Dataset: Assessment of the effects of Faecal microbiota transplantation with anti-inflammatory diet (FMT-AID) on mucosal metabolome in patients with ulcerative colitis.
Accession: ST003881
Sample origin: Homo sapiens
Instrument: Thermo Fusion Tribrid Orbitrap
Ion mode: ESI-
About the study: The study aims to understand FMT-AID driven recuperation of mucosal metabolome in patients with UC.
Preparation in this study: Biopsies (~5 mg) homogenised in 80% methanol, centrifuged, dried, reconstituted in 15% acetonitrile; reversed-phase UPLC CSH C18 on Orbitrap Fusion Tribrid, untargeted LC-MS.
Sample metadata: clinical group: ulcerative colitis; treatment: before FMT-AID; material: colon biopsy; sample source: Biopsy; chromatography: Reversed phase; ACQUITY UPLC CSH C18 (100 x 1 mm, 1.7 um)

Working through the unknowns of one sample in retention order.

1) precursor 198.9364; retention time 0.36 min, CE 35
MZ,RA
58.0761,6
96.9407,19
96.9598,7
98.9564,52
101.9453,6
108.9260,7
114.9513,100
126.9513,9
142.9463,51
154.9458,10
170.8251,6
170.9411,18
Reads as inorganic or metal-containing ion.

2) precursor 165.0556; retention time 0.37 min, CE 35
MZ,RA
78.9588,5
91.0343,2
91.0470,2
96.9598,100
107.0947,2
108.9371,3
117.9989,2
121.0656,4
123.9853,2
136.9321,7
Composition C9H9O3-; not identified further. Some main peaks are unassigned, so the spectrum may be mixed. The spectrum may be mixed.

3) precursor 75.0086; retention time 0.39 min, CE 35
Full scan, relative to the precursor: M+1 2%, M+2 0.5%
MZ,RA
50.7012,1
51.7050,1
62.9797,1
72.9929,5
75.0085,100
Composition C2H3O3-; not identified further. A better scan would help confirm this.

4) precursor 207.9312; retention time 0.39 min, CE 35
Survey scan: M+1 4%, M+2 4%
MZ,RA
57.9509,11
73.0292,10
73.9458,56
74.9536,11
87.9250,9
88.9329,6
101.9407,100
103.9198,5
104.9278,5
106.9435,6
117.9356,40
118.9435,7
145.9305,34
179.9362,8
Reads as inorganic or metal-containing ion.

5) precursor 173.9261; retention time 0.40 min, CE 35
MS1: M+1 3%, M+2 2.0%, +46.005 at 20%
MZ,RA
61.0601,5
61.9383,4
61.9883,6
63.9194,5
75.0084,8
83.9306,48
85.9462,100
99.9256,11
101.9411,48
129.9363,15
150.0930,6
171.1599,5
Reads as inorganic or metal-containing ion.

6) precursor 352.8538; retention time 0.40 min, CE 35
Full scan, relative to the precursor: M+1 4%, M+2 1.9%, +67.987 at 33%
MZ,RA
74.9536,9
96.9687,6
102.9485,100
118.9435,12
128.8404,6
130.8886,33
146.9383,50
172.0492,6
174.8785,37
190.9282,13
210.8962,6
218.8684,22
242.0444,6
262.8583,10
Reads as inorganic or metal-containing ion.

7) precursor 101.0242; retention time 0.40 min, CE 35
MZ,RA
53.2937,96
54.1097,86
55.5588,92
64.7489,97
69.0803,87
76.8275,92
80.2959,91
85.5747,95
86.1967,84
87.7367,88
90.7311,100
Composition C4H5O3-; not identified further. Possibly formed in the source. Some main peaks are unassigned, so the spectrum may be mixed. The spectrum may be mixed.

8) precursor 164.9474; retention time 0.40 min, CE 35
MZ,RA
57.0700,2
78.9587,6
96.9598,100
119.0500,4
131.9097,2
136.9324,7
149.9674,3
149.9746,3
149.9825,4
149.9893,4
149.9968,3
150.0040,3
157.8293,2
Reads as inorganic or metal-containing ion. The spectrum may be mixed.

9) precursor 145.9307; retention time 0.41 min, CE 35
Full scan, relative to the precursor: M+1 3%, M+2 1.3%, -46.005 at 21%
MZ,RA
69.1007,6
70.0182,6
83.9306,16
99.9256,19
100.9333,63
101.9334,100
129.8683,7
Reads as inorganic or metal-containing ion.

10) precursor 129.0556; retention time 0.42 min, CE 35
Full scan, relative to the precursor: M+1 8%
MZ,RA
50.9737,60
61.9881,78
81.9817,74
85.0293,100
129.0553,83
Best ion formula, uncertain: C6H9O3-. Some main peaks are unassigned, so the spectrum may be mixed.

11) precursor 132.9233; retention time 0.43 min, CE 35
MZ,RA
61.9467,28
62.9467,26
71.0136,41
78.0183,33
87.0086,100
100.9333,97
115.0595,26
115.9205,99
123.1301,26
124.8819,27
Reads as inorganic or metal-containing ion. A better scan would help confirm this. The spectrum may be mixed.

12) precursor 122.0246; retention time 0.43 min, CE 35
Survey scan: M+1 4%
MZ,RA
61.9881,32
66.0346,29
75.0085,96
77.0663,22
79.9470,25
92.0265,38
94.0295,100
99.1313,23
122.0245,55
Best ion formula, uncertain: C6H4NO2-.

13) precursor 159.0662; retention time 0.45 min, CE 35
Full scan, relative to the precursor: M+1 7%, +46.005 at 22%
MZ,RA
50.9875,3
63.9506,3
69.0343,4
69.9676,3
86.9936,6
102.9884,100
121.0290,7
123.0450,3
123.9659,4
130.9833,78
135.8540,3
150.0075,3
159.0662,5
Best ion formula, uncertain: C7H11O4-. A better scan would help confirm this. Some main peaks are unassigned, so the spectrum may be mixed.

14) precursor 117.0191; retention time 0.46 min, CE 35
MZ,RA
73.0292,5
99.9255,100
Composition C4H5O4-; not identified further. Some main peaks are unassigned, so the spectrum may be mixed. The spectrum may be mixed.

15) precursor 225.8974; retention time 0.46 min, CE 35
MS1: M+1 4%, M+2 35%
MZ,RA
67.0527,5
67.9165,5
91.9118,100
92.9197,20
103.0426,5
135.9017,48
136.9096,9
Reads as inorganic or metal-containing ion.
